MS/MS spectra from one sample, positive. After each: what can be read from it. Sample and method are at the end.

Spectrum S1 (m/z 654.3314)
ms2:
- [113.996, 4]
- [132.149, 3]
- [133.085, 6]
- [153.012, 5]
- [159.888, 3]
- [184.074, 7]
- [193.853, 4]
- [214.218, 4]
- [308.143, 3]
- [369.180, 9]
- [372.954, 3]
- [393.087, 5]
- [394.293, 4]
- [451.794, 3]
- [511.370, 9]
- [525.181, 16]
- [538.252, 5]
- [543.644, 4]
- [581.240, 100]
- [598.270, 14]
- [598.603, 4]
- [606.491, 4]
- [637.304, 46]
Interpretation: Ion formula probably C33H54NO8P2+. Confidence 0.58. Observed at 1475 s.
Ranked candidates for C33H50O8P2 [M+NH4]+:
  17% CC(C)(C)c1ccc(OP2(=O)OCC3(CO2)COP(=O)(Oc2ccc(C(C)(C)C)cc2C(C)(C)C)OC3)c(C(C)(C)C)c1
  83% none of these
Peak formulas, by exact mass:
  369.180 C19H30O5P+
  393.087 C15H23O8P2+
  394.293 C23H40NO4+
  525.181 C25H35O8P2+
  581.240 C29H43O8P2+ (loss of C4H11N)
  598.270 C29H46NO8P2+ (loss of C4H8)
  637.304 C33H51O8P2+ (loss of NH3)

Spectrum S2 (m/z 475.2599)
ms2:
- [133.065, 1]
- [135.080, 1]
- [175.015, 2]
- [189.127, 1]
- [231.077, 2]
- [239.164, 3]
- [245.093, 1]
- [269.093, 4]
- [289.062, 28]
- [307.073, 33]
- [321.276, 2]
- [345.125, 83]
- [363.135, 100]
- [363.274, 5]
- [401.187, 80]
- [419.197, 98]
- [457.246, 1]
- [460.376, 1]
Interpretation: Precursor loses C4H8 to 419.197. Tentative formulas, best first: C27H40O5P+ 0.43; C29H35N2O4+ 0.20. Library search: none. Observed at 1512 s.

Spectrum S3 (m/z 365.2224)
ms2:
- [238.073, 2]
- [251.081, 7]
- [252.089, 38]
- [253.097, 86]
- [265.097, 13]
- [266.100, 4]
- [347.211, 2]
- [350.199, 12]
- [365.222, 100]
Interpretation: [M+H]+ of C23H28N2O2; a weak lead is 1-(methylamino)-4-(octylamino)anthracene-9,10-dione, CCCCCCCCNc1ccc(NC)c2c1C(=O)c1ccccc1C2=O or something close to it. Class: Anthracenes. Confidence 0.51. Observed at 1563 s.
Ranked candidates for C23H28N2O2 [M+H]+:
  30% 1-(methylamino)-4-(octylamino)anthracene-9,10-dione, CCCCCCCCNc1ccc(NC)c2c1C(=O)c1ccccc1C2=O
  3% 1-(2-ethylhexylamino)-4-(methylamino)anthracene-9,10-dione, CCCCC(CC)CNc1ccc(NC)c2c1C(=O)c1ccccc1C2=O
  67% none of these
Peak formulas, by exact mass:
  251.081 C15H11N2O2+
  252.089 C15H12N2O2+•
  253.097 C15H13N2O2+
  265.097 C16H13N2O2+
  350.199 C22H26N2O2+•
  365.222 precursor

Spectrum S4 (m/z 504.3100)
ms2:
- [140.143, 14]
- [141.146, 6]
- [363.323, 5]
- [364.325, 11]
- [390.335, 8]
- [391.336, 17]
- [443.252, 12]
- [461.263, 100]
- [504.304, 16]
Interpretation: Likely the lipid LPE 18:0 (C23H48NO7P, [M+Na]+). Confidence 0.86. Observed at 1559 s.
Peak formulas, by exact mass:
  140.143 C9H18N+
  363.323 C22H44NaO2+
  443.252 C21H41NaO6P+ (loss of C2H7NO)
  461.263 C21H43NaO7P+ (loss of C2H5N)
  504.304 precursor

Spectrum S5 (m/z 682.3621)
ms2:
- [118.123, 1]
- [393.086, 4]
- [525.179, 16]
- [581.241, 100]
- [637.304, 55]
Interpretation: Precursor loses C2H7N to 637.304. Tentative formulas, best first: C31H56NO15+ 0.40. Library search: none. Observed at 1494 s.

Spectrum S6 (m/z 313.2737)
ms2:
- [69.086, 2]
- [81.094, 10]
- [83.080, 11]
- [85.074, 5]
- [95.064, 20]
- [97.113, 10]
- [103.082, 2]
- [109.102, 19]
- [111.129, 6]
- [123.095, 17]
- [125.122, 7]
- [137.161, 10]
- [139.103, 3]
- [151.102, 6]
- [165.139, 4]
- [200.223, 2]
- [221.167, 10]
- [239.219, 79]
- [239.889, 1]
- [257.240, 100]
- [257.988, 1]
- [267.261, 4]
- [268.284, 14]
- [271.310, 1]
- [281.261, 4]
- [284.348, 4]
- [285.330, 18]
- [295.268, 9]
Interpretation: The ion is C19H37O3+. This scan alone may not settle the call. Much of the strong signal is not assigned to this ion. Observed at 1584 s.

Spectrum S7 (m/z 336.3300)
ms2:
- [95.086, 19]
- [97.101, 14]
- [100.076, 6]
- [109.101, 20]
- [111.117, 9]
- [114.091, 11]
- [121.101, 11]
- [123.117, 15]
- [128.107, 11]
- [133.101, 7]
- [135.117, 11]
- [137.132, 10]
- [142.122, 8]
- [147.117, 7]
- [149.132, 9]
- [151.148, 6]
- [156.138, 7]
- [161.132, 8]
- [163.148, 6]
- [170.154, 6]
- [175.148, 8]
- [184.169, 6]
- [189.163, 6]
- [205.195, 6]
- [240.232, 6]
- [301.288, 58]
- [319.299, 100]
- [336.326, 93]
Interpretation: Small ions: 135.117 C10H15+, 133.101 C10H13+, 123.117 C9H15+, 121.101 C9H13+, 111.117 C8H15+, 109.101 C8H13+, 97.101 C7H13+, 95.086 C7H11+. No confident formula. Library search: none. Observed at 1536 s.

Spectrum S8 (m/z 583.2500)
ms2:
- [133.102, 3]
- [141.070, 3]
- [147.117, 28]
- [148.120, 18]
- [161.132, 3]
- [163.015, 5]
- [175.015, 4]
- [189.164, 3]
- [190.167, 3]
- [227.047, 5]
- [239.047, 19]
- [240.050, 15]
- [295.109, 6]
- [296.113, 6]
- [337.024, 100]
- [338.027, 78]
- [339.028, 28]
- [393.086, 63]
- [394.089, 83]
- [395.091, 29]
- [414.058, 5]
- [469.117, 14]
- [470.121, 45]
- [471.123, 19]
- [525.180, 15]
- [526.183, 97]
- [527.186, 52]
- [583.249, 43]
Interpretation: Precursor loses C4H8 to 527.186. Small ions: 147.117 C11H15+. No confident formula. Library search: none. Observed at 1506 s.

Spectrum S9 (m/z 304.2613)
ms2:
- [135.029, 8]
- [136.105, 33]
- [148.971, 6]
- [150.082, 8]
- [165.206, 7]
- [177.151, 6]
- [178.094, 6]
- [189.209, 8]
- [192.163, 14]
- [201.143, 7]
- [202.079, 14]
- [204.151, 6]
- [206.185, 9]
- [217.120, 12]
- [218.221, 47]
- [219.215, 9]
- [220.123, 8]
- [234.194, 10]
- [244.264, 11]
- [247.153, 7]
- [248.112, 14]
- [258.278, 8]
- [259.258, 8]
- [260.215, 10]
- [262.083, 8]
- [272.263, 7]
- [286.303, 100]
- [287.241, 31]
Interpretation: The ion is C18H35NNaO+. This ion alone may not settle the call. Observed at 1567 s.

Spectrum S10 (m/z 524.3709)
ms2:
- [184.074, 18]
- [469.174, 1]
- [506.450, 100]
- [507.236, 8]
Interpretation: The ion is C26H55NO7P+. Much of the strong signal is not assigned to this ion. Observed at 1586 s.

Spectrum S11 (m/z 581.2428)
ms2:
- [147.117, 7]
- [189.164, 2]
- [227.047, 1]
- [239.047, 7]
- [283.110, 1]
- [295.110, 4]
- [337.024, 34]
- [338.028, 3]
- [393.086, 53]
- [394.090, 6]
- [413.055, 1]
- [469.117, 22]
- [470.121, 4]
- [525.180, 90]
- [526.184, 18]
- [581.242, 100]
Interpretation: Precursor loses C4H8 to 525.180. Small ions: 147.117 C11H15+. No confident formula. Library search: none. Observed at 1478 s.

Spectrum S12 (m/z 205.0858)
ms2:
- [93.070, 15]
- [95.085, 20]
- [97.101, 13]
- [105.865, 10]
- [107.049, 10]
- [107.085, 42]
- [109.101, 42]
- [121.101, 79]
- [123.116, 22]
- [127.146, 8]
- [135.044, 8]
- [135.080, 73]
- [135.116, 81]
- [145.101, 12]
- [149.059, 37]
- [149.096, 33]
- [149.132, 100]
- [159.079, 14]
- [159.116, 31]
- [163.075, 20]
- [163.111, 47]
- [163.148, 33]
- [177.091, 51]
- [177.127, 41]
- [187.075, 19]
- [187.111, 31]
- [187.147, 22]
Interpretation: The ion is C12H13O3+. Observed at 1529 s.

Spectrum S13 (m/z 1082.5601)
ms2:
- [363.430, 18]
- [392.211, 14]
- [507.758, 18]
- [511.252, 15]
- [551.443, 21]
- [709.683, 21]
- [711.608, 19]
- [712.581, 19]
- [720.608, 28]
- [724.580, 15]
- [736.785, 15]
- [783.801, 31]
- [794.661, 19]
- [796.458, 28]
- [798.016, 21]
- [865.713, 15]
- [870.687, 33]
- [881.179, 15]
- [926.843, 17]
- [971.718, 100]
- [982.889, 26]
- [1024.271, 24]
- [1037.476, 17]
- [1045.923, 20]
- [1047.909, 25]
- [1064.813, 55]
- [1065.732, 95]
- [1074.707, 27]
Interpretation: Ion formula probably C51H86NO23+. The selected precursor is its M+2 isotope peak. Observed at 1524 s.

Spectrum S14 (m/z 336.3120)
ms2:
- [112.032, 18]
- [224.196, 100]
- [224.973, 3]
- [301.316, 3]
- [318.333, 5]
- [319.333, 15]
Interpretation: The ion is C19H38N5+. This scan alone may not settle the call. Much of the strong signal is not assigned to this ion. Observed at 1475 s.

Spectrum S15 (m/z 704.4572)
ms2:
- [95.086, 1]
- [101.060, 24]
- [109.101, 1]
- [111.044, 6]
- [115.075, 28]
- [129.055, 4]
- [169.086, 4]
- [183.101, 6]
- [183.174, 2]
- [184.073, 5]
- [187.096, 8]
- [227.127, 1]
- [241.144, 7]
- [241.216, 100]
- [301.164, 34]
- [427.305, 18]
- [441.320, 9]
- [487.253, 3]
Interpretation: C36H66NO12+; most likely C36H62O12 as [M+NH4]+. No structure assigned. Confidence 0.83. Observed at 1553 s.
Peak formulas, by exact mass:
  101.060 C5H9O2+
  111.044 C6H7O2+
  115.075 C6H11O2+
  169.086 C9H13O3+
  183.101 C10H15O3+
  187.096 C9H15O4+
  241.144 C13H21O4+
  241.216 C15H29O2+
  301.164 C15H25O6+
  427.305 C24H43O6+
  441.320 C25H45O6+

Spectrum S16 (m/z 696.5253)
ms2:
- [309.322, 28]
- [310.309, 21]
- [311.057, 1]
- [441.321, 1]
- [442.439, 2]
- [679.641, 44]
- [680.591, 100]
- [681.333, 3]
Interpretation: The ion is C36H74NO11+. This scan alone may not settle the call. Much of the strong signal is not assigned to this ion. Observed at 1548 s.

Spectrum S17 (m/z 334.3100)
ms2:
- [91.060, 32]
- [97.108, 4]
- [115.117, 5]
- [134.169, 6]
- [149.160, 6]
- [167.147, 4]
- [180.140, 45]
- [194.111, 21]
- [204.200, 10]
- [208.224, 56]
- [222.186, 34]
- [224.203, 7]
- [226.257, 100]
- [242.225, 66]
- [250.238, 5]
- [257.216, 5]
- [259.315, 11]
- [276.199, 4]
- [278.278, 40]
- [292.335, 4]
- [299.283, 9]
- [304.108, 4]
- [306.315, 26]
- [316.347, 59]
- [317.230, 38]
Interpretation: Ion formula probably C22H40NO+. Observed at 1561 s.

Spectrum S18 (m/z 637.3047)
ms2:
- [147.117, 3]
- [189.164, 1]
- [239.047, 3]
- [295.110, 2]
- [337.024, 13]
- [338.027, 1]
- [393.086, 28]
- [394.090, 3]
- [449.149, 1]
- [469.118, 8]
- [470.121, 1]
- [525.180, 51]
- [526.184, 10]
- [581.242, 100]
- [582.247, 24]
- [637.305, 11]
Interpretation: Ion formula probably C33H51O8P2+. Confidence 0.58. Observed at 1472 s.
Peak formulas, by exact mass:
  393.086 C15H23O8P2+
  469.118 C21H27O8P2+
  525.180 C25H35O8P2+
  581.242 C29H43O8P2+ (loss of C4H8)
  637.305 precursor

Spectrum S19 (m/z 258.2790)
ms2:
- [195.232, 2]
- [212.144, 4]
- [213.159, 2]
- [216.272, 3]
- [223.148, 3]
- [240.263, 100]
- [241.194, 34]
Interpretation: Ion formula probably C16H36NO+. Observed at 1467 s.

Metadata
Species: Homo sapiens
Mass spectrometer: LTQ Orbitrap Velos
Material: primary lung fibroblasts
Time: 12 h
Method: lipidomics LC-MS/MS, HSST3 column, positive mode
Treatment: icMERS-CoV infection
Dataset: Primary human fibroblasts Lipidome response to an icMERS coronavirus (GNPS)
